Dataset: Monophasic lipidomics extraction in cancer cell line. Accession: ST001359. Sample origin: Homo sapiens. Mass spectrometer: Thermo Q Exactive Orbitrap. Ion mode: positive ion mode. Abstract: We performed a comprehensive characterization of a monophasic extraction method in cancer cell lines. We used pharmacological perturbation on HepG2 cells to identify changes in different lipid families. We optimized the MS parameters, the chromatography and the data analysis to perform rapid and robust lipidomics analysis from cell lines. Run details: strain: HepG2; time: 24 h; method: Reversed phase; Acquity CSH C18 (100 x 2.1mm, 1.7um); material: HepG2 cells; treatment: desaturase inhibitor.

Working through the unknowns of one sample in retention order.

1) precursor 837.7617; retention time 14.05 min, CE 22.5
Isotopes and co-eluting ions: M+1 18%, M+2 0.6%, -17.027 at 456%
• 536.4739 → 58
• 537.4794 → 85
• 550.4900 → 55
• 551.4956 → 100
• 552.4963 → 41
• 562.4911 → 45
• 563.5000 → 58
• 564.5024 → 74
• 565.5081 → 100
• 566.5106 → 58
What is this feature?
Composition C51H101N2O6+; not identified further. Another ion of the same compound would help confirm this.

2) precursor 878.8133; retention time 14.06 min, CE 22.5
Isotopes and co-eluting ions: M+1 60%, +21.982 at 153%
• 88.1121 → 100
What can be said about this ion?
Ion formula probably C55H108NO6+. Estimated probability 0.83.

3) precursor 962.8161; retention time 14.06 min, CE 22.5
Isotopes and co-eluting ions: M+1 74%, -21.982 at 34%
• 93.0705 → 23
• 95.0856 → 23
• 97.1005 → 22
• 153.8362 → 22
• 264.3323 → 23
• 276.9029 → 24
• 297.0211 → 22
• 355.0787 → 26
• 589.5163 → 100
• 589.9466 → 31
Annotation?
C62H108NO6+; most likely C62H104O6 as [M+NH4]+. No structure assigned. Estimated probability 0.76.
Annotated peaks: 589.5163 = C38H69O4+ | 97.1005 = C7H13+ | 95.0856 = C7H11+ | 93.0705 = C7H9+

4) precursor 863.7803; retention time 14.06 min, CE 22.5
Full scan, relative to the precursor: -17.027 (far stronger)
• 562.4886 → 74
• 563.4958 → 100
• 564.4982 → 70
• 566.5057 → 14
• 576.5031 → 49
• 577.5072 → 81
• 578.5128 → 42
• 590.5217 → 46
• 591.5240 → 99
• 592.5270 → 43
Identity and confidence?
Composition C53H103N2O6+; not identified further. Another ion of the same compound would help confirm this. Estimated probability 0.93.
Annotated peaks: 591.5240 = C37H69NO4+• | 578.5128 = C36H68NO4+ | 577.5072 = C36H67NO4+• | 564.4982 = C35H66NO4+

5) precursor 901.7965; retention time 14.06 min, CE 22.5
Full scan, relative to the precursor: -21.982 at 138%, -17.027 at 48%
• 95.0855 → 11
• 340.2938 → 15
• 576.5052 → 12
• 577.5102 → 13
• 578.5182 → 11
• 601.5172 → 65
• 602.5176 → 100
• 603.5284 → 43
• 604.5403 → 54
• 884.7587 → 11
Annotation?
Ion formula probably C56H105N2O6+. Another ion of the same compound would help confirm this. Estimated probability 0.89.
Annotated peaks: 603.5284 = C34H71N2O6+ | 602.5176 = C38H68NO4+ | 95.0855 = C7H11+

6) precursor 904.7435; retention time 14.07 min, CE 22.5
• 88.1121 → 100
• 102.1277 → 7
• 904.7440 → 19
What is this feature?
Ion formula probably C57H100NaO6+. What was isolated is the M+1 isotope of that ion. The spectrum may be mixed.

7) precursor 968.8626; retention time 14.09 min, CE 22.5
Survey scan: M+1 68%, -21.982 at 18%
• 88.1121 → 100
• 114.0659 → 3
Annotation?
Ion formula probably C62H114NO6+. Estimated probability 0.56.

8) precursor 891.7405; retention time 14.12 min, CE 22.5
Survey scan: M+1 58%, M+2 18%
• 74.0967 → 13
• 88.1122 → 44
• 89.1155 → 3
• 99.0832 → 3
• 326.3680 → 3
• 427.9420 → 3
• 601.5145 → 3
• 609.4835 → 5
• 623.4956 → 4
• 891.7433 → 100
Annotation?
Composition C56H100NaO6+; not identified further. Another ion of the same compound would help confirm this.

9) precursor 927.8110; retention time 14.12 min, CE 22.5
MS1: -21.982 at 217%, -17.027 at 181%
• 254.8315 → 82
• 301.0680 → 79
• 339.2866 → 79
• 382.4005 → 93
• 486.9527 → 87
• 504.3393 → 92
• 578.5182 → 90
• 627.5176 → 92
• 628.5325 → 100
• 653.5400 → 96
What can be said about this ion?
Composition C58H107N2O6+; not identified further. Another ion of the same compound would help confirm this.

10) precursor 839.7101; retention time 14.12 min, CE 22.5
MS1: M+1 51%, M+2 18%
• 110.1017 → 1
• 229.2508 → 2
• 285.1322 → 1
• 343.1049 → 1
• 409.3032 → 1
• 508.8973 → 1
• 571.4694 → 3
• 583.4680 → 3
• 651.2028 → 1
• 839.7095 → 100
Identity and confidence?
Composition C52H96NaO6+; not identified further. Another ion of the same compound would help confirm this.

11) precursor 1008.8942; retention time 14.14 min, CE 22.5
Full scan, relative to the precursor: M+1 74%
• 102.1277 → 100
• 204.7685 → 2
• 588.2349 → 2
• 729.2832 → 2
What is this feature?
Ion formula probably C65H118NO6+. Estimated probability 0.70.

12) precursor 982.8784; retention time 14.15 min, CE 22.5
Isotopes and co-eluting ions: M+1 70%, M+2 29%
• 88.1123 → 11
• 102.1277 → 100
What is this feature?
Ion formula probably C63H116NO6+. This scan alone may not settle the call. Estimated probability 0.70.

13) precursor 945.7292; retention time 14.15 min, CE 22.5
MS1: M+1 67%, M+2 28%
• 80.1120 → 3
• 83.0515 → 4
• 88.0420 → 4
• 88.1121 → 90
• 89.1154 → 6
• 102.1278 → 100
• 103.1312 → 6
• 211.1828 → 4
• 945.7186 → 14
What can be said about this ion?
Fragments with one fitting formula: 102.1278 C6H16N+, 88.1121 C5H14N+.

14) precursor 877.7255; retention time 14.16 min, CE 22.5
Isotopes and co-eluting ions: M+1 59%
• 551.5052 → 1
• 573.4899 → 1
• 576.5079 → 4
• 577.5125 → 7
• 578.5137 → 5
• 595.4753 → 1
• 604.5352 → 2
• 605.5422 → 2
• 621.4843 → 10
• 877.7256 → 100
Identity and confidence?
Ion formula probably C55H98NaO6+. This scan alone may not settle the call.

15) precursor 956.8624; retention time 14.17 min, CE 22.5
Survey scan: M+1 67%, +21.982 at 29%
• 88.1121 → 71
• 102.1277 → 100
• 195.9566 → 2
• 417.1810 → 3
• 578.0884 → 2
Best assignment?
Ion formula probably C61H114NO6+. Estimated probability 0.72.
